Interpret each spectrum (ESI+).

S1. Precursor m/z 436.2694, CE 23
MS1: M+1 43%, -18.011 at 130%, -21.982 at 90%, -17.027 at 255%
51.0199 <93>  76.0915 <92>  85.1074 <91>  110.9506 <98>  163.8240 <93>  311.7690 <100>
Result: Tentative composition C24H38NO6+. Another ion of the same compound would help confirm this. Some main peaks are unassigned, so the spectrum may be mixed. RT = 2.2 min

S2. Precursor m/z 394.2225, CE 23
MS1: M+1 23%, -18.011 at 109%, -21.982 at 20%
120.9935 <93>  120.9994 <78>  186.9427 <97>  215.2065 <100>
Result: Tentative composition C21H32NO6+. Another ion of the same compound would help confirm this. Some main peaks are unassigned, so the spectrum may be mixed. RT = 2.2 min

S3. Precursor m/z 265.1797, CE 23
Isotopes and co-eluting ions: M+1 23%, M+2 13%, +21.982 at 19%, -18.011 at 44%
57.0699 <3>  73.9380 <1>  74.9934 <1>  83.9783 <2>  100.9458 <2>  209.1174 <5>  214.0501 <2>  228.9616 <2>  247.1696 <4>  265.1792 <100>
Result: Tentative composition C16H25O3+. This scan alone may not settle the call. RT = 2.3 min.
Structure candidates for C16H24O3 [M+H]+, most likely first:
- (3,5-ditert-butylphenyl) methyl carbonate, COC(=O)Oc1cc(C(C)(C)C)cc(C(C)(C)C)c1: 11%
- Methyl 3,5-di-tert-butyl-4-hydroxybenzoate, COC(=O)c1cc(C(C)(C)C)c(O)c(C(C)(C)C)c1: 7%
- something else: 82%
Fragment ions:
- 265.1792 precursor
- 247.1696 C16H23O2+ loss of H2O
- 209.1174 C12H17O3+ loss of C4H8
- 57.0699 C4H9+

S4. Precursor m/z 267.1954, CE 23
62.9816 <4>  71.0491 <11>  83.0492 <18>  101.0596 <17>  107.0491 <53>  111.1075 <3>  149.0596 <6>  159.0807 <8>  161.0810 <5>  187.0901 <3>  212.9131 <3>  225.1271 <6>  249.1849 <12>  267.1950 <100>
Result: Tentative composition C16H27O3+. The spectrum may be mixed. RT = 2.3 min.
Fragment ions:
- 267.1950 precursor
- 249.1849 C16H25O2+ loss of H2O
- 107.0491 C7H7O+
- 101.0596 C5H9O2+
- 83.0492 C5H7O+
- 71.0491 C4H7O+

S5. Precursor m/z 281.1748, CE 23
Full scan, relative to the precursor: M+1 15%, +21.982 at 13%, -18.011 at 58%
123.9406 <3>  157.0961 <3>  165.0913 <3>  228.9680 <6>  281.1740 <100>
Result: Tentative composition C16H25O4+. RT = 2.2 min

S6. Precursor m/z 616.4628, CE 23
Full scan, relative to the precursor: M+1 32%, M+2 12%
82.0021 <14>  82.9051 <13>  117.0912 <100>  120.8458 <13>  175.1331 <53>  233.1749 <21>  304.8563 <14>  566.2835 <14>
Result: [M+NH4]+ of C30H62O11; probably PPG (10), CC(O)COC(C)COC(C)COC(C)COC(C)COC(C)COC(C)COC(C)COC(C)COC(C)CO or a near isomer. Likely class: Organooxygen compounds. RT = 2.3 min.
Structure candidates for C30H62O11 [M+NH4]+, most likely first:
- PPG (10), CC(O)COC(C)COC(C)COC(C)COC(C)COC(C)COC(C)COC(C)COC(C)COC(C)CO: 45%
- CC(O)COC(C)COC(C)COC(C)COC(C)COCC(C)OCC(C)OCC(C)OCC(C)OCC(C)O: 10%
- something else: 45%
Fragment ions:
- 233.1749 C12H25O4+
- 175.1331 C9H19O3+
- 117.0912 C6H13O2+

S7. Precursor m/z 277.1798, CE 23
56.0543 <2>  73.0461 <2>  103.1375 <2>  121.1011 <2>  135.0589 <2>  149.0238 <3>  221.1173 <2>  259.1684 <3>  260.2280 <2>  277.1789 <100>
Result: Tentative composition C17H25O3+. The spectrum may be mixed. RT = 2.3 min.
Structure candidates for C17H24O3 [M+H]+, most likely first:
- CC1CCC2C(C1)OC(c1ccccc1O)CC2(C)O: 14%
- something else: 86%
Fragment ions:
- 277.1789 precursor
- 259.1684 C17H23O2+ loss of H2O
- 221.1173 C13H17O3+ loss of C4H8
- 149.0238 C8H5O3+
- 121.1011 C9H13+

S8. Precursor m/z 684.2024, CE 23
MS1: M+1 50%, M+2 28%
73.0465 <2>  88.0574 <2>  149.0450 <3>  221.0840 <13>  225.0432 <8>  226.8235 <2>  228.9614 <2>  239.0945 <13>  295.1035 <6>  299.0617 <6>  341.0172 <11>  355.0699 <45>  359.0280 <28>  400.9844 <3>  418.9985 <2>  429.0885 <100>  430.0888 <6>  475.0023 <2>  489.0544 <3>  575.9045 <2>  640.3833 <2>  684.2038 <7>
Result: Likely siloxane background ion. RT = 2.3 min

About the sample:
Species: Homo sapiens
Mass spectrometer: Thermo Orbitrap Exploris 240
This injection: time: 48 hours post infection; treatment: HCMV infection (TB40/E-GFP); material: cultured fibroblast cells; strain: HFF-hTERT fibroblasts; sample source: Primary human fibroblast cells (HFF)
Title: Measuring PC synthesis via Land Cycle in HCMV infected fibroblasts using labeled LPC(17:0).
